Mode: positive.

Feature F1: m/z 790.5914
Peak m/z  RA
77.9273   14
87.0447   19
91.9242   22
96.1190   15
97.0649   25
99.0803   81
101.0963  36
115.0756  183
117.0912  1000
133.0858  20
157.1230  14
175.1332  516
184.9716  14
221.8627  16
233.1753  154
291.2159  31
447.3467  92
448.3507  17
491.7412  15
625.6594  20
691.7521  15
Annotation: Likely CC(O)COC(C)COC(C)COC(C)COC(C)COC(C)COC(C)COC(C)COC(C)COC(C)COC(C)COC(C)COC(C)CO (C39H80O14, [M+NH4]+). Confidence 0.76. Eluted at 5.1 min.
Ranked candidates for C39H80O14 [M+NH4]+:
0.76 CC(O)COC(C)COC(C)COC(C)COC(C)COC(C)COC(C)COC(C)COC(C)COC(C)COC(C)COC(C)COC(C)CO
0.24 something else
Annotated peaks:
99.0803 C6H11O+
115.0756 C6H11O2+
117.0912 C6H13O2+
175.1332 C9H19O3+
233.1753 C12H25O4+

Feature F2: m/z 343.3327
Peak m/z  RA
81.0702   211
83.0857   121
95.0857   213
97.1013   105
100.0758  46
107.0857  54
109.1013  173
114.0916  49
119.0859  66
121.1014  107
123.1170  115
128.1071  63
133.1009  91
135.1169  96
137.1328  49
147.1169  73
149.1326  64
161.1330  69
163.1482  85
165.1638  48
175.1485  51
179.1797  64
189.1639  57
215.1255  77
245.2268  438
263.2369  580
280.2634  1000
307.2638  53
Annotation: C20H43N2O2+; most likely C20H42N2O2 as [M+H]+. No structure assigned. This scan alone may not settle the call. Confidence 0.71. Eluted at 5.1 min.
Annotated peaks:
81.0702 C6H9+
83.0857 C6H11+
95.0857 C7H11+
97.1013 C7H13+
100.0758 C5H10NO+
107.0857 C8H11+
109.1013 C8H13+
114.0916 C6H12NO+
119.0859 C9H11+
121.1014 C9H13+
123.1170 C9H15+
128.1071 C7H14NO+
133.1009 C10H13+
135.1169 C10H15+
137.1328 C10H17+
147.1169 C11H15+ (C9H28N2O2 lost)
149.1326 C11H17+ (C9H26N2O2 lost)
161.1330 C12H17+ (C8H26N2O2 lost)
163.1482 C12H19+ (C8H24N2O2 lost)
165.1638 C12H21+ (C8H22N2O2 lost)
175.1485 C13H19+ (C7H24N2O2 lost)
179.1797 C13H23+ (C7H20N2O2 lost)
280.2634 C18H34NO+ (C2H9NO lost)

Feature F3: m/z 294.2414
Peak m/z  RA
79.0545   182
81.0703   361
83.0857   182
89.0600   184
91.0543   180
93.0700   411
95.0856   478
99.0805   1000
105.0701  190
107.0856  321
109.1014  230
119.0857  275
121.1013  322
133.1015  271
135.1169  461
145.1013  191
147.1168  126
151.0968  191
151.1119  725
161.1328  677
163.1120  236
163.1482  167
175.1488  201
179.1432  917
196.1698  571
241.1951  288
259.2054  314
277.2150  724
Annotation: Best ion formula, uncertain: C18H32NO2+. Confidence 0.80. Eluted at 5.0 min.
Annotated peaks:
79.0545 C6H7+
81.0703 C6H9+
83.0857 C6H11+
91.0543 C7H7+
93.0700 C7H9+
95.0856 C7H11+ (C11H21NO2 lost)
99.0805 C6H11O+ (C12H21NO lost)
105.0701 C8H9+ (C10H23NO2 lost)
107.0856 C8H11+ (C10H21NO2 lost)
109.1014 C8H13+ (C10H19NO2 lost)
119.0857 C9H11+ (C9H21NO2 lost)
121.1013 C9H13+ (C9H19NO2 lost)
133.1015 C10H13+ (C8H19NO2 lost)
135.1169 C10H15+ (C8H17NO2 lost)
145.1013 C11H13+ (C7H19NO2 lost)
147.1168 C11H15+ (C7H17NO2 lost)
151.1119 C10H15O+ (C8H17NO lost)
161.1328 C12H17+ (C6H15NO2 lost)
163.1120 C11H15O+ (C7H17NO lost)
163.1482 C12H19+ (C6H13NO2 lost)
175.1488 C13H19+ (C5H13NO2 lost)
179.1432 C12H19O+ (C6H13NO lost)
196.1698 C12H22NO+ (C6H10O lost)
241.1951 C18H25+ (2 H2O + NH3 lost)
259.2054 C18H27O+ (H2O + NH3 lost)

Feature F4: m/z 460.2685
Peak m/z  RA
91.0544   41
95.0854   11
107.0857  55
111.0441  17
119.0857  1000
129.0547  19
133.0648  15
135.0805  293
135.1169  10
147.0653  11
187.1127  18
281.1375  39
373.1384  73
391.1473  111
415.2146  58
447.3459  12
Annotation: Fragments with one fitting formula: 135.0805 C9H11O+, 119.0857 C9H11+, 107.0857 C8H11+. Formula candidates: C26H38NO6+ (76% of fragment height). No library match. Eluted at 5.0 min.

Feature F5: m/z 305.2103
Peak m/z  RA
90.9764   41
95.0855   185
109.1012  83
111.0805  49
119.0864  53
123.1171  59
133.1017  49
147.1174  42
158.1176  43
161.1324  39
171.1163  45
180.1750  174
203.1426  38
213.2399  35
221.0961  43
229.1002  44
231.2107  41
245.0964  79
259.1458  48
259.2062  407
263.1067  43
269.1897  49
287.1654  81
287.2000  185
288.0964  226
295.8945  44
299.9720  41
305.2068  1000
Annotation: Mass differences fit H2O to 287.2000, 2 H2O to 269.1897, C2H2O3 to 231.2107. Fragments with one fitting formula: 171.1163 C13H15+, 161.1324 C12H17+, 147.1174 C11H15+, 133.1017 C10H13+, 123.1171 C9H15+, 119.0864 C9H11+, 111.0805 C7H11O+, 109.1012 C8H13+, 95.0855 C7H11+. No confident formula. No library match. Eluted at 5.0 min.

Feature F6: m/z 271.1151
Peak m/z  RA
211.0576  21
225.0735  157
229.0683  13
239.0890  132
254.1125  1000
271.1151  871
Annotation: Mass differences fit CH4O to 239.0890, C2H6O to 225.0735. Formula candidates: C17H19OS+ (100% of fragment height). Under C17H19OS+: peaks explained: 239.0890 C16H15S+, 225.0735 C15H13S+. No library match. Eluted at 5.0 min.

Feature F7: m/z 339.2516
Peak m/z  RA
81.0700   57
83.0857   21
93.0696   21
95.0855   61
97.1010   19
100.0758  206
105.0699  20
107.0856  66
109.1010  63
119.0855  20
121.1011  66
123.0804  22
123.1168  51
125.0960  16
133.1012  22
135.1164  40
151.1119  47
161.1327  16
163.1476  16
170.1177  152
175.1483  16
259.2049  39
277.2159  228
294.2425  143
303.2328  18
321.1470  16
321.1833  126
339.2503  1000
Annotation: Best ion formula, uncertain: C18H36NaO4+. This ion alone may not settle the call. Eluted at 5.1 min.

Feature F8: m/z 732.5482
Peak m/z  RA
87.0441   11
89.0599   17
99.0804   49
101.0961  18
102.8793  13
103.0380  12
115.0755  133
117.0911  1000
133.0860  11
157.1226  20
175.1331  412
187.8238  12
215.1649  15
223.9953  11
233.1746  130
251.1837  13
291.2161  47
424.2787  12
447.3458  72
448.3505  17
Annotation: Likely PPG (12), CC(O)COC(C)COC(C)COC(C)COC(C)COC(C)COC(C)COC(C)COC(C)COC(C)COC(C)COC(C)CO (C36H74O13, [M+NH4]+). Confidence 0.89. Eluted at 4.9 min.
Ranked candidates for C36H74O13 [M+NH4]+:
0.89 PPG (12), CC(O)COC(C)COC(C)COC(C)COC(C)COC(C)COC(C)COC(C)COC(C)COC(C)COC(C)COC(C)CO
0.11 something else
Annotated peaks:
99.0804 C6H11O+
115.0755 C6H11O2+
117.0911 C6H13O2+
175.1331 C9H19O3+
233.1746 C12H25O4+
291.2161 C15H31O5+

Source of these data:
Organism: Amycolatopsis
Acquired on: Q-Exactive
Preparation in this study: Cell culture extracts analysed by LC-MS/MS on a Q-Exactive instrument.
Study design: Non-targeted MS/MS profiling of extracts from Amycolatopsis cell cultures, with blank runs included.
Sample metadata: method: Q-Exactive LC-MS/MS; material: cell culture extract
Data set: Amycolatopsis Extracts
Keywords: Amycolatopsis, LC-MS/MS, extracts
